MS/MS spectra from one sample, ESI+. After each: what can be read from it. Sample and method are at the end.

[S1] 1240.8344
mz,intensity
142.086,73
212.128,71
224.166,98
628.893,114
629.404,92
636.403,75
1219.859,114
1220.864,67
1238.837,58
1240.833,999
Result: Ion formula C62H111N11NaO13+; adduct and structure open. Another ion of the same compound would help confirm this. tR 9.4 min.

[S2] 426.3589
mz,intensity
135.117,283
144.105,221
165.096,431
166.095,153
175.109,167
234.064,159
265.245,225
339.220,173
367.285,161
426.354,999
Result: Ion formula C25H48NO4+; adduct and structure open. A better scan would help confirm this. Some main peaks are unassigned, so the spectrum may be mixed. tR 9.8 min.

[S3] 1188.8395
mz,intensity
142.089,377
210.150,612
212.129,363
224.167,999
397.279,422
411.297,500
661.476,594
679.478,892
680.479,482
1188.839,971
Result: Tentative composition C61H110N11O12+. tR 10.0 min.
Assigned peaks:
  210.150 C12H20NO2+
  212.129 C11H18NO3+
  224.167 C13H22NO2+
  1188.839 C61H110N11O12+ precursor
Possible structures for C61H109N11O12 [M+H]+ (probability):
  Cyclosporin B, CC=CCC(C)C(O)C1C(=O)NC(C)C(=O)N(C)CC(=O)N(C)C(CC(C)C)C(=O)NC(C(C)C)C(=O)N(C)C(CC(C)C)C(=O)NC(C)C(=O)NC(C)C(=O)N(C)C(CC(C)C)C(=O)N(C)C(CC(C)C)C(=O)N(C)C(C(C)C)C(=O)N1C, p=16%
  CCC1NC(=O)C(CC(C)CC=O)N(C)C(=O)C(C(C)C)N(C)C(=O)C(CC(C)C)N(C)C(=O)C(CC(C)C)N(C)C(=O)C(C)NC(=O)C(C)NC(=O)C(CCC(C)C)N(C)C(=O)C(C(C)C)NC(=O)C(CC(C)C)N(C)C(=O)CN(C)C1=O, p=4%
  CC=CCC(C)C(O)C1N=C(O)C(C(C)C)N(C)C(=O)C(CC(C)C)N(C)C(=O)C(CC(C)C)N(C)C(=O)C(C)N=C(O)C(C)N=C(O)C(CC(C)C)N(C)C(=O)C(C(C)C)N=C(O)C(CC(C)C)N(C)C(=O)CN(C)C(=O)C(CC)N=C1O, p=3%
  Cyclosporin E, CC=CCC(C)C(O)C1C(=O)NC(CC)C(=O)N(C)CC(=O)N(C)C(CC(C)C)C(=O)NC(C(C)C)C(=O)N(C)C(CC(C)C)C(=O)NC(C)C(=O)NC(C)C(=O)N(C)C(CC(C)C)C(=O)N(C)C(CC(C)C)C(=O)NC(C(C)C)C(=O)N1C, p=3%
  cyclosporin A metabolite M21, CC=CCC(C)C(O)C1C(=O)NC(CC)C(=O)N(C)CC(=O)NC(CC(C)C)C(=O)NC(C(C)C)C(=O)N(C)C(CC(C)C)C(=O)NC(C)C(=O)NC(C)C(=O)N(C)C(CC(C)C)C(=O)N(C)C(CC(C)C)C(=O)N(C)C(C(C)C)C(=O)N1C, p=3%
  not listed, p=71%

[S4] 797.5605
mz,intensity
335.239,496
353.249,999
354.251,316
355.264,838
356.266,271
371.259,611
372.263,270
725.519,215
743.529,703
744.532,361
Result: Tentative composition C48H77O9+. tR 10.0 min.
Assigned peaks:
  355.264 C24H35O2+
  371.259 C24H35O3+
  725.519 C48H69O5+ (H8O4 lost)
  743.529 C48H71O6+ (3 H2O lost)
Possible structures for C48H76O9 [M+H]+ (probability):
  CC(CCC(=O)OC1CCC2(C)C(C1)CC(O)C1C2CC(O)C2(C)C(C(C)CCC(=O)O)CCC12)C1CCC2C3C(=O)CC4CC(O)CCC4(C)C3CC(O)C12C (in silico), p=19%
  not listed, p=81%

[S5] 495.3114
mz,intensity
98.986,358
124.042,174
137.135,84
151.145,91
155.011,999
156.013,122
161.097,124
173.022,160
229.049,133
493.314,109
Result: Tentative composition C24H48O8P+. A better scan would help confirm this. tR 10.1 min.
Assigned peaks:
  98.986 H4O4P+
  161.097 C11H13O+

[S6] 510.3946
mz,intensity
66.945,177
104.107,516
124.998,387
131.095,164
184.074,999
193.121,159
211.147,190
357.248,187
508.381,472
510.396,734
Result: Tentative composition C26H57NO6P+. Some main peaks are unassigned, so the spectrum may be mixed. tR 10.4 min.

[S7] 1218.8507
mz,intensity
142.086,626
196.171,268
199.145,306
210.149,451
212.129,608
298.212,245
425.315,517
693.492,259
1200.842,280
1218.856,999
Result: [M+H]+ of C62H111N11O13; a weak lead is CC=CCC(C)C(O)C1C(=O)NC(CC)C(=O)N(C)CC(=O)N(C)C(CC(C)C)C(=O)NC(C(C)C)C(=O)N(C)C(CC(C)C)C(=O)NC(C)C(=O)NC(C)C(=O)N(C)C(CC(C)C)C(=O)N(C)C(CC(C)(C)O)C(=O)N(C)C(C(C)C)C(=O)N1C or something close to it. tR 9.4 min.
Assigned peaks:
  142.086 C7H12NO2+
  196.171 C12H22NO+
  199.145 C10H19N2O2+
  210.149 C12H20NO2+
  212.129 C11H18NO3+
  1200.842 C62H110N11O12+ (H2O lost)
  1218.856 C62H112N11O13+ precursor
Possible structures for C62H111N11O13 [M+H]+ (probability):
  Cyclosporin C, CC=CCC(C)C(O)C1C(=O)NC(C(C)O)C(=O)N(C)CC(=O)N(C)C(CC(C)C)C(=O)NC(C(C)C)C(=O)N(C)C(CC(C)C)C(=O)NC(C)C(=O)NC(C)C(=O)N(C)C(CC(C)C)C(=O)N(C)C(CC(C)C)C(=O)N(C)C(C(C)C)C(=O)N1C, p=11%
  [8'-Hydroxy-MeBmt]1-CsA, CCC1NC(=O)C(C(O)C(C)CC=CCO)N(C)C(=O)C(C(C)C)N(C)C(=O)C(CC(C)C)N(C)C(=O)C(CC(C)C)N(C)C(=O)C(C)NC(=O)C(C)NC(=O)C(CC(C)C)N(C)C(=O)C(C(C)C)NC(=O)C(CC(C)C)N(C)C(=O)CN(C)C1=O, p=8%
  cyclosporin A metabolite M1, CC=CCC(C)C(O)C1C(=O)NC(CC)C(=O)N(C)CC(=O)N(C)C(CC(C)C)C(=O)NC(C(C)C)C(=O)N(C)C(CC(C)C)C(=O)NC(C)C(=O)NC(C)C(=O)N(C)C(CC(C)(C)O)C(=O)N(C)C(CC(C)C)C(=O)N(C)C(C(C)C)C(=O)N1C, p=7%
  CC=CCC(C)C(O)C1C(=O)NC(CC)C(=O)N(C)C(C)C(=O)N(C)C(C(C)CO)C(=O)NC(C(C)C)C(=O)N(C)C(CC(C)C)C(=O)NC(C)C(=O)NC(C)C(=O)N(C)C(CC(C)C)C(=O)N(C)C(CC(C)C)C(=O)N(C)C(C(C)C)C(=O)N1C, p=6%
  CC=CCC(C)C(O)C1C(=O)NC(CC)C(=O)N(C)CC(=O)N(C)C(CC(C)C)C(=O)NC(C(C)C)C(=O)N(C)C(CC(C)C)C(=O)NC(C)C(=O)NC(C)C(=O)N(C)C(CC(C)C)C(=O)N(C)C(CC(C)(C)O)C(=O)N(C)C(C(C)C)C(=O)N1C, p=6%
  not listed, p=62%

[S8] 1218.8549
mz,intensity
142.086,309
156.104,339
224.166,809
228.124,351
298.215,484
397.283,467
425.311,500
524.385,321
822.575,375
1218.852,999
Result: [M+H]+ of C62H111N11O13; a weak lead is Cyclosporin C, CC=CCC(C)C(O)C1C(=O)NC(C(C)O)C(=O)N(C)CC(=O)N(C)C(CC(C)C)C(=O)NC(C(C)C)C(=O)N(C)C(CC(C)C)C(=O)NC(C)C(=O)NC(C)C(=O)N(C)C(CC(C)C)C(=O)N(C)C(CC(C)C)C(=O)N(C)C(C(C)C)C(=O)N1C or something close to it. Class: Peptidomimetics. tR 10.0 min.
Assigned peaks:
  142.086 C7H12NO2+
  224.166 C13H22NO2+
  1218.852 C62H112N11O13+ precursor
Possible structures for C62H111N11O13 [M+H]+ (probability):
  Cyclosporin C, CC=CCC(C)C(O)C1C(=O)NC(C(C)O)C(=O)N(C)CC(=O)N(C)C(CC(C)C)C(=O)NC(C(C)C)C(=O)N(C)C(CC(C)C)C(=O)NC(C)C(=O)NC(C)C(=O)N(C)C(CC(C)C)C(=O)N(C)C(CC(C)C)C(=O)N(C)C(C(C)C)C(=O)N1C, p=69%
  [8'-Hydroxy-MeBmt]1-CsA, CCC1NC(=O)C(C(O)C(C)CC=CCO)N(C)C(=O)C(C(C)C)N(C)C(=O)C(CC(C)C)N(C)C(=O)C(CC(C)C)N(C)C(=O)C(C)NC(=O)C(C)NC(=O)C(CC(C)C)N(C)C(=O)C(C(C)C)NC(=O)C(CC(C)C)N(C)C(=O)CN(C)C1=O, p=8%
  CC=CCC(C)C(O)C1C(=O)NC(CC)C(=O)N(C)CC(=O)N(C)C(CC(C)C)C(=O)NC(C)(C(C)O)C(=O)N(C)C(CC(C)C)C(=O)NC(C)C(=O)NC(C)C(=O)N(C)C(CC(C)C)C(=O)N(C)C(CC(C)C)C(=O)N(C)C(C(C)C)C(=O)N1C, p=4%
  CCC=CC(C)C(O)C1C(=O)NC(CC)C(=O)N(C)CC(=O)N(C)C(CC(C)(C)O)C(=O)NC(C(C)C)C(=O)N(C)C(CC(C)C)C(=O)NC(C)C(=O)NC(C)C(=O)N(C)C(CC(C)C)C(=O)N(C)C(CC(C)C)C(=O)N(C)C(C(C)C)C(=O)N1C, p=4%
  CC=CCC(C)C(O)C1C(=O)NC(CCO)C(=O)N(C)CC(=O)N(C)C(CC(C)C)C(=O)NC(C(C)C)C(=O)N(C)C(CC(C)C)C(=O)NC(C)C(=O)NC(C)C(=O)N(C)C(CC(C)C)C(=O)N(C)C(CC(C)C)C(=O)N(C)C(C(C)C)C(=O)N1C, p=3%
  not listed, p=12%

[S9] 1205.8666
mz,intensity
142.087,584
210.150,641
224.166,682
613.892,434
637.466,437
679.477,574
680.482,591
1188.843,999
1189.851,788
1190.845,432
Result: Tentative composition C61H113N12O12+. tR 10.1 min.
Assigned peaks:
  142.087 C7H12NO2+
  210.150 C12H20NO2+
  224.166 C13H22NO2+
  1188.843 C61H110N11O12+ (NH3 lost)
Possible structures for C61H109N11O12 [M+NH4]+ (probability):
  Cyclosporin B, CC=CCC(C)C(O)C1C(=O)NC(C)C(=O)N(C)CC(=O)N(C)C(CC(C)C)C(=O)NC(C(C)C)C(=O)N(C)C(CC(C)C)C(=O)NC(C)C(=O)NC(C)C(=O)N(C)C(CC(C)C)C(=O)N(C)C(CC(C)C)C(=O)N(C)C(C(C)C)C(=O)N1C, p=23%
  cyclosporin A metabolite M21, CC=CCC(C)C(O)C1C(=O)NC(CC)C(=O)N(C)CC(=O)NC(CC(C)C)C(=O)NC(C(C)C)C(=O)N(C)C(CC(C)C)C(=O)NC(C)C(=O)NC(C)C(=O)N(C)C(CC(C)C)C(=O)N(C)C(CC(C)C)C(=O)N(C)C(C(C)C)C(=O)N1C, p=8%
  CC=CCC(C)C(O)C1N=C(O)C(C(C)C)N(C)C(=O)C(CC(C)C)N(C)C(=O)C(CC(C)C)N(C)C(=O)C(C)N=C(O)C(C)N=C(O)C(CC(C)C)N(C)C(=O)C(C(C)C)N=C(O)C(CC(C)C)N(C)C(=O)CN(C)C(=O)C(CC)N=C1O, p=5%
  not listed, p=64%

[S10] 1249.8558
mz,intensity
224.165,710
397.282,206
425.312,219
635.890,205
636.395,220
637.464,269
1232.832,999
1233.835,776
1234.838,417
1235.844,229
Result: Tentative composition C62H113N12O14+. Another ion of the same compound would help confirm this. tR 9.4 min.
Assigned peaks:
  224.165 C13H22NO2+
  1232.832 C62H110N11O14+ (NH3 lost)

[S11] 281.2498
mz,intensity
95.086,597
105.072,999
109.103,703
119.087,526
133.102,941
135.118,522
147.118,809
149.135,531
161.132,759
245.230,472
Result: Tentative composition C18H33O2+. A better scan would help confirm this. tR 9.7 min.
Assigned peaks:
  95.086 C7H11+ (C11H22O2 lost)
  105.072 C8H9+ (C10H24O2 lost)
  109.103 C8H13+ (C10H20O2 lost)
  119.087 C9H11+ (C9H22O2 lost)
  133.102 C10H13+ (C8H20O2 lost)
  135.118 C10H15+ (C8H18O2 lost)
  147.118 C11H15+ (C7H18O2 lost)

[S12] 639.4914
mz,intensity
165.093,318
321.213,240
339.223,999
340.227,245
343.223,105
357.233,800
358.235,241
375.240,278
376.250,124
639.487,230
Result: Tentative composition C36H67N2O7+. The call may need more than this one scan. tR 10.3 min.
Assigned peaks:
  165.093 C10H13O2+
  375.240 C19H35O7+
  639.487 C36H67N2O7+ precursor
Possible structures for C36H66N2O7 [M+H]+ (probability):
  CC(C)CCCCCCCC=CCCC(=O)OC(CCCCCCCCCCC(C)C)CC(=O)NCC(=O)NC(CO)C(=O)O, p=16%
  CCCCCC=CCCCCCCCC(=O)OC(CCCCCCCC)CCCCCCC(=O)NCC(=O)NC(CO)C(=O)O, p=6%
  not listed, p=78%

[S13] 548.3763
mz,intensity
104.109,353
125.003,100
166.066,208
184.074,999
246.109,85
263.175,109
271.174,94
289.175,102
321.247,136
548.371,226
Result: Tentatively the lipid LPC 20:2 (C28H54NO7P, [M+H]+). tR 9.7 min.
Assigned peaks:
  104.109 C5H14NO+
  166.066 C12H8N+
  246.109 C7H21NO6P+
  263.175 C13H28O3P+
  548.371 C28H55NO7P+ precursor

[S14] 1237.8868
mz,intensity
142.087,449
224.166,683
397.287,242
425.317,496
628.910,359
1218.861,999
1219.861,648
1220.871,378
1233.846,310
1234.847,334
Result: [M+NH4]+ of C62H111N11O13; probably Cyclosporin C, CC=CCC(C)C(O)C1C(=O)NC(C(C)O)C(=O)N(C)CC(=O)N(C)C(CC(C)C)C(=O)NC(C(C)C)C(=O)N(C)C(CC(C)C)C(=O)NC(C)C(=O)NC(C)C(=O)N(C)C(CC(C)C)C(=O)N(C)C(CC(C)C)C(=O)N(C)C(C(C)C)C(=O)N1C or a near isomer. The selected precursor is its M+2 isotope peak. tR 9.6 min.

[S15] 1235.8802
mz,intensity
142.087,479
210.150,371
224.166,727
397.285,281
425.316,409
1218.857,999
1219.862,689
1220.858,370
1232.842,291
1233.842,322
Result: [M+NH4]+ of C62H111N11O13; probably Cyclosporin C, CC=CCC(C)C(O)C1C(=O)NC(C(C)O)C(=O)N(C)CC(=O)N(C)C(CC(C)C)C(=O)NC(C(C)C)C(=O)N(C)C(CC(C)C)C(=O)NC(C)C(=O)NC(C)C(=O)N(C)C(CC(C)C)C(=O)N(C)C(CC(C)C)C(=O)N(C)C(C(C)C)C(=O)N1C or a near isomer. tR 9.6 min.
Assigned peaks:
  142.087 C7H12NO2+
  210.150 C12H20NO2+
  224.166 C13H22NO2+
  1218.857 C62H112N11O13+ (NH3 lost)
Possible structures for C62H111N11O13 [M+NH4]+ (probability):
  Cyclosporin C, CC=CCC(C)C(O)C1C(=O)NC(C(C)O)C(=O)N(C)CC(=O)N(C)C(CC(C)C)C(=O)NC(C(C)C)C(=O)N(C)C(CC(C)C)C(=O)NC(C)C(=O)NC(C)C(=O)N(C)C(CC(C)C)C(=O)N(C)C(CC(C)C)C(=O)N(C)C(C(C)C)C(=O)N1C, p=43%
  [8'-Hydroxy-MeBmt]1-CsA, CCC1NC(=O)C(C(O)C(C)CC=CCO)N(C)C(=O)C(C(C)C)N(C)C(=O)C(CC(C)C)N(C)C(=O)C(CC(C)C)N(C)C(=O)C(C)NC(=O)C(C)NC(=O)C(CC(C)C)N(C)C(=O)C(C(C)C)NC(=O)C(CC(C)C)N(C)C(=O)CN(C)C1=O, p=5%
  not listed, p=52%

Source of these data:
Listed for the study as a whole: Homo sapiens, Rattus norvegicus
Acquired on: maXis
Preparation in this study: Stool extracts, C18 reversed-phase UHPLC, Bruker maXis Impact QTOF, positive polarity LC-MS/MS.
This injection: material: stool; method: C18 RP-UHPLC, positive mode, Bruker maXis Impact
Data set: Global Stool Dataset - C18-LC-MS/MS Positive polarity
